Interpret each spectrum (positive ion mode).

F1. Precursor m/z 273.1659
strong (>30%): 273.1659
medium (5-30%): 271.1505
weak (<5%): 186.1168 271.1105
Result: Ion formula probably C12H26NaO5+. Another ion of the same compound would help confirm this. tR 138 s.

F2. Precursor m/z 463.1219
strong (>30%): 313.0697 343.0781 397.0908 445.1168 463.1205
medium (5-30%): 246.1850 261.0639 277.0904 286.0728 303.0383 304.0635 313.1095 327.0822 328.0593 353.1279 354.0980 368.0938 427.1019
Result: Losses from the precursor: 2 H2O to 427.1019. The ion is C22H23O11+. A better scan would help confirm this. tR 142 s.

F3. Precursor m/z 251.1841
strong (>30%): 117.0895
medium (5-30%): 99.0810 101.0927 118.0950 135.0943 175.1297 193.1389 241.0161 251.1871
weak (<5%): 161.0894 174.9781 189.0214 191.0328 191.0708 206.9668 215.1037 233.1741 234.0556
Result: Ion formula probably C12H27O5+. A better scan would help confirm this. Much of the strong signal is not assigned to this ion. tR 143 s.

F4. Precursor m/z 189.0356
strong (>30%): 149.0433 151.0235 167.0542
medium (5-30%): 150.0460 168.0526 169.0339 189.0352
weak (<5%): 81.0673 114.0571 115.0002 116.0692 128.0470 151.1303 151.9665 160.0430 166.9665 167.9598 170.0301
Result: Likely siloxane background ion. (p = 0.95). tR 144 s.

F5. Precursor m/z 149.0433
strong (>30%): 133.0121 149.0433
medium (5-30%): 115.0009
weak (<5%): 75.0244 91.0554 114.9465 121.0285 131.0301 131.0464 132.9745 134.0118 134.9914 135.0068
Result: Ion formula probably C5H9O5+. A better scan would help confirm this. (p = 0.88). tR 145 s.

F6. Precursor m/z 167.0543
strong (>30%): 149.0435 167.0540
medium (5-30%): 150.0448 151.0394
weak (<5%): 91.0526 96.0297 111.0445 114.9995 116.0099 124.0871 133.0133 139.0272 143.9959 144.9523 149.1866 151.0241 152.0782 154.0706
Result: Likely siloxane background ion. (p = 0.95). tR 145 s.

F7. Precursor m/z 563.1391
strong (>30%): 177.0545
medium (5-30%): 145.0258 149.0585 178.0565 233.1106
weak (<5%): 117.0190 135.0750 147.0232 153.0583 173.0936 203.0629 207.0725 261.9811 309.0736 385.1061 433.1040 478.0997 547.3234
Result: Ion formula probably C26H27O14+. A better scan would help confirm this. (p = 0.79). tR 146 s.
Ranked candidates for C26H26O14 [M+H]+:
COc1cc(C=CC(=O)OC(C(=O)O)C(O)C(OC(=O)C=Cc2ccc(O)c(OC)c2)C(O)C(=O)O)ccc1O: 0.14
other: 0.86

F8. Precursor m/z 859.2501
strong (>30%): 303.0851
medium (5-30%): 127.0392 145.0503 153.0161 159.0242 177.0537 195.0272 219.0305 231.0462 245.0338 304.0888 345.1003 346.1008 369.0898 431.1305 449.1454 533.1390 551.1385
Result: Assigned ions: 551.1385 C25H27O14+, 431.1305 C22H23O9+, 345.1003 C11H21O12+, 303.0851 C16H15O6+, 177.0537 C10H9O3+, 127.0392 C6H7O3+. C37H47O23+; most likely C37H46O23 as [M+H]+. No structure assigned. (p = 0.88). tR 148 s.

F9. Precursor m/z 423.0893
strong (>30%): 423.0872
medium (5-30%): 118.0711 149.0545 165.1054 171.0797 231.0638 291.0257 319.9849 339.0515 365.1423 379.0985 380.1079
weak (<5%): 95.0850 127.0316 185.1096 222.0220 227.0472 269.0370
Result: Losses from the precursor: CO2 to 379.0985. Ion formula probably C17H20NaO11+. A better scan would help confirm this. tR 148 s.

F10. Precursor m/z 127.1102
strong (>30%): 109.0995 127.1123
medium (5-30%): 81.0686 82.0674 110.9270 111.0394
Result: Losses from the precursor: H2O to 109.0995, C2H6O to 81.0686. tR 149 s.

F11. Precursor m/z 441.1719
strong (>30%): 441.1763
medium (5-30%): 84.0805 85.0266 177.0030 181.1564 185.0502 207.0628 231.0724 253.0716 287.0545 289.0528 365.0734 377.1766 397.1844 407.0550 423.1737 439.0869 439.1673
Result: Small ions: 84.0805 C5H10N+. tR 150 s.

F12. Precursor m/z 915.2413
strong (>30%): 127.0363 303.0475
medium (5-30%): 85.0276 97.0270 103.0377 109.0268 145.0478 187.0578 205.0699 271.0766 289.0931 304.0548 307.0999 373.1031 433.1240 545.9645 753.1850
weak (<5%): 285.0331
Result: Ion formula probably C39H47O25+. A better scan would help confirm this. tR 155 s.

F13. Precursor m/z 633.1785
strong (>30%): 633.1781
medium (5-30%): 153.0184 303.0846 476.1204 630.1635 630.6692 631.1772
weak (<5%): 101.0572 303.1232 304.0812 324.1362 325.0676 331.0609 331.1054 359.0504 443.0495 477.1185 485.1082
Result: The ion is C28H34NaO15+. A better scan would help confirm this. tR 156 s.

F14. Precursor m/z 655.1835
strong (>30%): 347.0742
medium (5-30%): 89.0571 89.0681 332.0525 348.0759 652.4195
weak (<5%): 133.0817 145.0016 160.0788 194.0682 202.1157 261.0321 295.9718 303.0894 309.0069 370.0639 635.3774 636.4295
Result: Fragment formulas: 347.0742 C17H15O8+, 309.0069 C9H9O12+. Ion formula probably C29H35O17+. (p = 0.80). tR 159 s.

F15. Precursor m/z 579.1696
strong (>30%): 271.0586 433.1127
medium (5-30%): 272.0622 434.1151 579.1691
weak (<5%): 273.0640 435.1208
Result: Losses from the precursor: C6H10O4 to 433.1127. Fragment formulas: 433.1127 C21H21O10+, 271.0586 C15H11O5+. [M+H]+ of C27H30O14; a weak lead is Isorhoifolin, CC1OC(OCC2OC(Oc3cc(O)c4c(=O)cc(-c5ccc(O)cc5)oc4c3)C(O)C(O)C2O)C(O)C(O)C1O or something close to it. (p = 0.68). tR 160 s.
Ranked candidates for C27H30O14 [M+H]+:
Isorhoifolin, CC1OC(OCC2OC(Oc3cc(O)c4c(=O)cc(-c5ccc(O)cc5)oc4c3)C(O)C(O)C2O)C(O)C(O)C1O: 0.68
other: 0.32

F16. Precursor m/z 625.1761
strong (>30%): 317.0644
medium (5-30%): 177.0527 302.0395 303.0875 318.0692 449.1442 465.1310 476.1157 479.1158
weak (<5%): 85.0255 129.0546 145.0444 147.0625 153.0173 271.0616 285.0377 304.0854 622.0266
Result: The ion is C28H33O16+. A better scan would help confirm this. (p = 0.97). tR 161 s.

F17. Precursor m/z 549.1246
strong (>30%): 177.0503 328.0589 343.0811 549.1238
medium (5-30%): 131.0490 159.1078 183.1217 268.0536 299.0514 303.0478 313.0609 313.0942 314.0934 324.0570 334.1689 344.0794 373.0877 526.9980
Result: The ion is C25H25O14+. A better scan would help confirm this. tR 164 s.

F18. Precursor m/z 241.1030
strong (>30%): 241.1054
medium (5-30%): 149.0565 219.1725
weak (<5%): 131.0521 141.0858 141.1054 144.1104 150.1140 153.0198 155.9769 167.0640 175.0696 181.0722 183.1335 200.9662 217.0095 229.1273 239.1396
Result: Ion formula probably C10H18NaO5+. Another ion of the same compound would help confirm this. tR 167 s.

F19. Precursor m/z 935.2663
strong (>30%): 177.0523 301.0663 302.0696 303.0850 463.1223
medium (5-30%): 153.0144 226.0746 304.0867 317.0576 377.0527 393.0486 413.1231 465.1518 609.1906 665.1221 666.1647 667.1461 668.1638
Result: Ion formula probably C39H51O26+. A better scan would help confirm this. (p = 0.77). tR 168 s.

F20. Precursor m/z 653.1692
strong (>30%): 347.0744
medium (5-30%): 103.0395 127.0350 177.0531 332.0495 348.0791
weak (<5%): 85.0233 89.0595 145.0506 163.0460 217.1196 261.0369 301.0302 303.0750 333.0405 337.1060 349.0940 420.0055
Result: C29H33O17+; most likely C29H32O17 as [M+H]+. No structure assigned. A better scan would help confirm this. (p = 0.87). tR 173 s.

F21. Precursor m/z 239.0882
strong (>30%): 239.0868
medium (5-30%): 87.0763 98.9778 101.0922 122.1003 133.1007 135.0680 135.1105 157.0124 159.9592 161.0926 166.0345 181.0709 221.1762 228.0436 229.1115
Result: Ion formula probably C10H16NaO5+. Another ion of the same compound would help confirm this. tR 175 s.

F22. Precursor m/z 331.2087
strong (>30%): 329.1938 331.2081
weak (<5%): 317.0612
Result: Ion formula probably C15H32NaO6+. Another ion of the same compound would help confirm this. tR 178 s.

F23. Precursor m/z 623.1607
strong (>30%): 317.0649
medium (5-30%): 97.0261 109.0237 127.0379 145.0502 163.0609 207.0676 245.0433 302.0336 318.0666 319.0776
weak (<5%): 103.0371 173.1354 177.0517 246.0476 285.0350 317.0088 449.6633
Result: Peaks explained: 317.0649 C16H13O7+, 245.0433 C13H9O5+, 127.0379 C6H7O3+. C28H31O16+; most likely C28H30O16 as [M+H]+. No structure assigned. (p = 0.76). tR 179 s.

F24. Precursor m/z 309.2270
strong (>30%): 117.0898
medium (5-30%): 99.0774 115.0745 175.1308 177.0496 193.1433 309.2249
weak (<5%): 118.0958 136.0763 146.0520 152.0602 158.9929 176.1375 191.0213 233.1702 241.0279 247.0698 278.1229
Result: C15H33O6+; most likely C15H32O6 as [M+H]+. No structure assigned. A better scan would help confirm this. (p = 0.73). tR 179 s.
Ranked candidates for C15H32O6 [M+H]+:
PPG (5), CC(O)COC(C)COC(C)COC(C)COC(C)CO: 0.16
CC(O)COC(C)COCC(C)OCC(C)OCC(C)O: 0.04
other: 0.80

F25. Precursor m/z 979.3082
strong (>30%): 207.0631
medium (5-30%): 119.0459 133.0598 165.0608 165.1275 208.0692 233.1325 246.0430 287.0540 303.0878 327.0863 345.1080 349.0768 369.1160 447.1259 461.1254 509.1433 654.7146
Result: Ion formula probably C45H55O24+. A better scan would help confirm this. tR 182 s.

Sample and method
Source: Citrus sinensis
Acquired on: maXis 4G
Strain: Valencia orange
Material: leaf
Extract: ethanol
Study: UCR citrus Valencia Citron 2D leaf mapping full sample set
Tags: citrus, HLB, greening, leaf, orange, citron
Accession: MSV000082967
